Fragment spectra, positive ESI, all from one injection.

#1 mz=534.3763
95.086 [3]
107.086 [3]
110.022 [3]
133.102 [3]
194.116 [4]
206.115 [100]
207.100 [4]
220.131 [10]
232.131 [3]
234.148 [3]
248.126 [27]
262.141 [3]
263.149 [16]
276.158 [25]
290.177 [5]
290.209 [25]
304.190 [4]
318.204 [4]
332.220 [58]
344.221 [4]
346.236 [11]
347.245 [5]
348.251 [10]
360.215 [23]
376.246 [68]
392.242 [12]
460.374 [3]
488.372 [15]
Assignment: Precursor loses CH2O2 to 488.372. Candidate ion formulas, none certain: C29H53NNaO6+ 0.09. Retention time: 8.9 min.

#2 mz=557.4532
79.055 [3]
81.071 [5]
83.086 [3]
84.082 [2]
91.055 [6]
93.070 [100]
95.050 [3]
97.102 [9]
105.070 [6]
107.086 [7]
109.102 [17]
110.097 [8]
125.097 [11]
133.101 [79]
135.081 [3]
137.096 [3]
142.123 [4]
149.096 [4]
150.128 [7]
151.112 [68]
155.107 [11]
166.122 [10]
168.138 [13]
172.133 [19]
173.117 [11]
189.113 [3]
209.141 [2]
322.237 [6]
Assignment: By mass alone: 133.101 C10H13+, 125.097 C8H13O+, 109.102 C8H13+, 97.102 C7H13+, 93.070 C7H9+. Retention time: 8.9 min.

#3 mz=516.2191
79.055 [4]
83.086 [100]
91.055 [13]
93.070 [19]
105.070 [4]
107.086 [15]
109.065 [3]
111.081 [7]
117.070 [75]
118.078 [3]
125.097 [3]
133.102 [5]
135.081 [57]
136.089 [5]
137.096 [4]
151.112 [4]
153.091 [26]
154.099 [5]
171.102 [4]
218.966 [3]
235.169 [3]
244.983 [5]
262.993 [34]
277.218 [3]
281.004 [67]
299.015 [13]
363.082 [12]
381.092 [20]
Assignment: By mass alone: 117.070 C9H9+, 107.086 C8H11+, 93.070 C7H9+, 91.055 C7H7+, 83.086 C6H11+. Retention time: 8.9 min.

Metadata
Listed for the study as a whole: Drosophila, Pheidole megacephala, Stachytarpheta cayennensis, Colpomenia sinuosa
Acquired on: Q Exactive
Preparation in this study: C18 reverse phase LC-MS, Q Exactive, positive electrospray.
Latitude and longitude as deposited: 21.64 N, 158.07 W
Extract: methanol (100%)
Material: seawater dissolved organic matter
Method: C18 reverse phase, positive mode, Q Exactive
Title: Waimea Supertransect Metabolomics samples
